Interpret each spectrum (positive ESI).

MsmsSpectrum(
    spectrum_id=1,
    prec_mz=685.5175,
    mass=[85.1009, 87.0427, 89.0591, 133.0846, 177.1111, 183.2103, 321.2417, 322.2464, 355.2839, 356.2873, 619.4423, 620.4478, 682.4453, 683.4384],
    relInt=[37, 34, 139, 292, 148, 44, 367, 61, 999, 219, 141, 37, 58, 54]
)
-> Ion formula probably C35H73O12+. A better scan would help confirm this. Estimated probability 0.72. Eluted at 439 s.
Chance of each structure for C35H72O12 [M+H]+: CCCCCCCCCCCCCOCCOCCOCCOCCOCCOCCOCCOCCOCCOCCOCCO: 0.27 | CC(C)CCCCCCCCCCOCCOCCOCCOCCOCCOCCOCCOCCOCCOCCOCCO: 0.03 | not listed: 0.70
Peaks: 89.0591: C4H9O2+ | 133.0846: C6H13O3+ | 177.1111: C8H17O4+ | 183.2103: C13H27+ | 321.2417: C20H33O3+ | 355.2839: C21H39O4+ | 619.4423: C33H63O10+ loss of C2H10O2

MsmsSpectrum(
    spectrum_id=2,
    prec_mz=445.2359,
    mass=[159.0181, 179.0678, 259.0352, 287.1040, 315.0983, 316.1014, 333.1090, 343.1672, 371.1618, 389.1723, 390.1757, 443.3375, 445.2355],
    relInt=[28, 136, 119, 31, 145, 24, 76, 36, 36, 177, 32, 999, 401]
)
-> Ion formula probably C20H39NaO7P+. A better scan would help confirm this. Eluted at 443 s.

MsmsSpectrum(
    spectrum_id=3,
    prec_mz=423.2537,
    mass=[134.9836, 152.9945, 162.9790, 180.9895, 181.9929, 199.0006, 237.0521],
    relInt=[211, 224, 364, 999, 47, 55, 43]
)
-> [M+H]+ of C20H39O7P; best candidate, uncertain: dibutyl 2-dibutoxyphosphorylbutanedioate, CCCCOC(=O)CC(C(=O)OCCCC)P(=O)(OCCCC)OCCCC. Likely class: Organic phosphonic acids and derivatives. Estimated probability 0.64. Eluted at 443 s.
Chance of each structure for C20H39O7P [M+H]+: dibutyl 2-dibutoxyphosphorylbutanedioate, CCCCOC(=O)CC(C(=O)OCCCC)P(=O)(OCCCC)OCCCC: 0.64 | not listed: 0.36
Peaks: 134.9836: C3H4O4P+ | 152.9945: C3H6O5P+ | 162.9790: C4H4O5P+ | 180.9895: C4H6O6P+ | 237.0521: C8H14O6P+ loss of C12H26O

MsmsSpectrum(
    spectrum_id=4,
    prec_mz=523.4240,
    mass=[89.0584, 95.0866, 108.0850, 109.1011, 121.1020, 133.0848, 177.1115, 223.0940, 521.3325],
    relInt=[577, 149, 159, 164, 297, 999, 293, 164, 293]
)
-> Ion C28H59O8+, likely [M+H]+ of C28H58O8; structure open. Likely class: Organooxygen compounds. A better scan would help confirm this. Estimated probability 0.79. Eluted at 454 s.
Chance of each structure for C28H58O8 [M+H]+: CCCCCCCCCCCCCCOCCOCCOCCOCCOCCOCCOCCO: 0.36 | not listed: 0.64
Peaks: 95.0866: C7H11+ | 109.1011: C8H13+ | 121.1020: C9H13+

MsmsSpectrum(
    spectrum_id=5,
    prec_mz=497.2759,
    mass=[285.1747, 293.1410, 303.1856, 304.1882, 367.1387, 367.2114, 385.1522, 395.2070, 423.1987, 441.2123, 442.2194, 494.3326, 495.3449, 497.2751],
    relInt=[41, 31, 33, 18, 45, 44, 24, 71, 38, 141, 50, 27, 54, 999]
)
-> Ion C28H43NaO4P+, likely [M+Na]+ of C28H43O4P; structure open. Another ion of the same compound would help confirm this. Estimated probability 0.76. Eluted at 457 s.
Peaks: 367.1387: C20H25NaO3P+ loss of C8H18O | 385.1522: C20H27NaO4P+ loss of C8H16 | 423.1987: C24H33NaO3P+ loss of C4H10O | 441.2123: C24H35NaO4P+ loss of C4H8 | 497.2751: precursor

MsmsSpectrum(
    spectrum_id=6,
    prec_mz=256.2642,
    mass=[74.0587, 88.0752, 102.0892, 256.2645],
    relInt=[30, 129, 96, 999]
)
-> [M+H]+ of C16H33NO; a weak lead is Palmitamide, CCCCCCCCCCCCCCCC(N)=O or something close to it. Estimated probability 0.52. Eluted at 461 s.
Chance of each structure for C16H33NO [M+H]+: Palmitamide, CCCCCCCCCCCCCCCC(N)=O: 0.36 | N-tetradecylacetamide, CCCCCCCCCCCCCCNC(C)=O: 0.12 | N-(12-methyltridecyl)acetamide, CC(=O)NCCCCCCCCCCCC(C)C: 0.05 | N-dodecylbutanamide, CCCCCCCCCCCCNC(=O)CCC: 0.04 | N-methylpentadecanamide, CCCCCCCCCCCCCCC(=O)NC: 0.04 | not listed: 0.39
Peaks: 74.0587: C3H8NO+ loss of C13H26 | 88.0752: C4H10NO+ loss of C12H24 | 102.0892: C5H12NO+ loss of C11H22 | 256.2645: precursor

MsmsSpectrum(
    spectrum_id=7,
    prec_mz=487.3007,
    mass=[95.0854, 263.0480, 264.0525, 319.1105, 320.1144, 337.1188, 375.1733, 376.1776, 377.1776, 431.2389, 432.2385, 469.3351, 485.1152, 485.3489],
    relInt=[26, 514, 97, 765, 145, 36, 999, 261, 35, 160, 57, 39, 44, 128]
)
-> [M+H]+ of C29H43O4P; best candidate, uncertain: CC(C)(C)c1cc2c(c(C(C)(C)C)c1)OP(=O)(O)Oc1c(cc(C(C)(C)C)cc1C(C)(C)C)C2. Likely class: Organic phosphoric acids and derivatives. Estimated probability 0.58. Eluted at 462 s.
Chance of each structure for C29H43O4P [M+H]+: CC(C)(C)c1cc2c(c(C(C)(C)C)c1)OP(=O)(O)Oc1c(cc(C(C)(C)C)cc1C(C)(C)C)C2: 0.58 | not listed: 0.42
Peaks: 319.1105: C17H20O4P+ loss of C12H24 | 375.1733: C21H28O4P+ loss of C8H16

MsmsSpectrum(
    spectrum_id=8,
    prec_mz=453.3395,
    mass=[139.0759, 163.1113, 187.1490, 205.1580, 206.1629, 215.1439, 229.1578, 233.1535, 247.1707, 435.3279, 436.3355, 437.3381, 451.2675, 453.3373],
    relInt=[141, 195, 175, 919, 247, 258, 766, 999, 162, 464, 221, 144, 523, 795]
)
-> Ion formula probably C30H45O3+. A better scan would help confirm this. Estimated probability 0.87. Eluted at 465 s.
Peaks: 139.0759: C8H11O2+ | 163.1113: C11H15O+ | 187.1490: C14H19+ | 205.1580: C14H21O+ | 215.1439: C15H19O+ | 229.1578: C16H21O+ | 233.1535: C15H21O2+ | 247.1707: C16H23O2+ | 435.3279: C30H43O2+ loss of H2O | 453.3373: precursor

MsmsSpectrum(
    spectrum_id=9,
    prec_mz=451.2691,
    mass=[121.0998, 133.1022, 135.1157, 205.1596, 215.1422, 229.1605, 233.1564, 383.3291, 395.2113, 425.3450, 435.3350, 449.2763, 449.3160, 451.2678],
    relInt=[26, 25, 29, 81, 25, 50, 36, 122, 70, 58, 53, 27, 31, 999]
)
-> Ion formula probably C25H39O7+. Eluted at 466 s.

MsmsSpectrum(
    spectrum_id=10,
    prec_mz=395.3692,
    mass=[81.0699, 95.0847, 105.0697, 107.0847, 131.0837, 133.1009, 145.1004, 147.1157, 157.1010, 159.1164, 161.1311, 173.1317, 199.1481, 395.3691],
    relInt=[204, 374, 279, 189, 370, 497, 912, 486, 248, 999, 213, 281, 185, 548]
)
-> Ion formula probably C29H47+. Likely class: Steroids and steroid derivatives. Estimated probability 0.88. Eluted at 467 s.
Chance of each structure: Ikshusterol, CCC(CCC(C)C1CCC2C3C(O)C=C4CC(O)CCC4(C)C3CCC12C)C(C)C as [M+H-2H2O]+: 0.19 | Stigmast-4-ene-3,6-diol, CCC(CCC(C)C1CCC2C3CC(O)C4=CC(O)CCC4(C)C3CCC12C)C(C)C as [M+H-2H2O]+: 0.04 | CCC(CCC(C)C1CCC2C3C=CC4=CC=CCC4(C)C3CCC12C)C(C)C as [M+H]+: 0.04 | not listed: 0.73
Peaks: 81.0699: C6H9+ | 95.0847: C7H11+ | 105.0697: C8H9+ | 107.0847: C8H11+ | 131.0837: C10H11+ | 133.1009: C10H13+ | 145.1004: C11H13+ | 147.1157: C11H15+ | 157.1010: C12H13+ | 159.1164: C12H15+ | 161.1311: C12H17+ | 173.1317: C13H17+ | 199.1481: C15H19+ loss of C14H28 | 395.3691: precursor

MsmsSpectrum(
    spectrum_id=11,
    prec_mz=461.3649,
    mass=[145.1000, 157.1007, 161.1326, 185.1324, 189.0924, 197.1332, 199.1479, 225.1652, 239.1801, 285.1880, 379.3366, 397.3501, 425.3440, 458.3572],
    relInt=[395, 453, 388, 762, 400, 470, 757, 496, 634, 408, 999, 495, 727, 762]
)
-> Ion C29H49O4+, likely [M+H]+ of C29H48O4; structure open. Estimated probability 0.74. Eluted at 472 s.
Peaks: 145.1000: C11H13+ | 157.1007: C12H13+ | 161.1326: C12H17+ | 185.1324: C14H17+ | 197.1332: C15H17+ | 199.1479: C15H19+ | 239.1801: C18H23+ | 379.3366: C28H43+ loss of CH6O4 | 425.3440: C29H45O2+ loss of 2 H2O

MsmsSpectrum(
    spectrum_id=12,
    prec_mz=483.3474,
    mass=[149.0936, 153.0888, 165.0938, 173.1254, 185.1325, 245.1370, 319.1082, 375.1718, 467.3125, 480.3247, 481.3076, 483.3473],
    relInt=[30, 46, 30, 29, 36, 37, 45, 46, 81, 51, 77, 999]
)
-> Composition C29H48NaO4+; not identified further. Another ion of the same compound would help confirm this. Eluted at 473 s.

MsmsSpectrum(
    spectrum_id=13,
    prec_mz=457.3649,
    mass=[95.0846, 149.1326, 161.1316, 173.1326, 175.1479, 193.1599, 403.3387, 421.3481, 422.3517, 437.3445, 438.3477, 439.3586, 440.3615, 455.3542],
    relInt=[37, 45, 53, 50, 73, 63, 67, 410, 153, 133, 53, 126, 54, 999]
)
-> Ion formula probably C30H49O3+. A better scan would help confirm this. Eluted at 477 s.

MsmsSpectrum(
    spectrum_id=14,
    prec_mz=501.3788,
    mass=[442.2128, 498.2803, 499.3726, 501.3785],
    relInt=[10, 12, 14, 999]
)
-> Ion formula probably C28H53O7+. Another ion of the same compound would help confirm this. Eluted at 481 s.

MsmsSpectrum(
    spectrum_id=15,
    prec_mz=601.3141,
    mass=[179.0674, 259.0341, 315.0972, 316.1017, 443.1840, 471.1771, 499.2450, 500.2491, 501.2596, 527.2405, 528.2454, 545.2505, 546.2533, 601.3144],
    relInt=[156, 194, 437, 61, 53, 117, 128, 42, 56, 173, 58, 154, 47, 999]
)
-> Ion C28H51NaO10P+, likely [M+Na]+ of C28H51O10P; structure open. A better scan would help confirm this. Estimated probability 0.76. Eluted at 489 s.
Peaks: 471.1771: C20H33NaO9P+ loss of C8H18O | 527.2405: C24H41NaO9P+ loss of C4H10O | 545.2505: C24H43NaO10P+ loss of C4H8 | 601.3144: precursor

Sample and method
Organism or sample type: Homo sapiens
MS platform: maXis
Clinical group: pregnant
Material: rectal swab
Treatment: after probiotic supplement
Method: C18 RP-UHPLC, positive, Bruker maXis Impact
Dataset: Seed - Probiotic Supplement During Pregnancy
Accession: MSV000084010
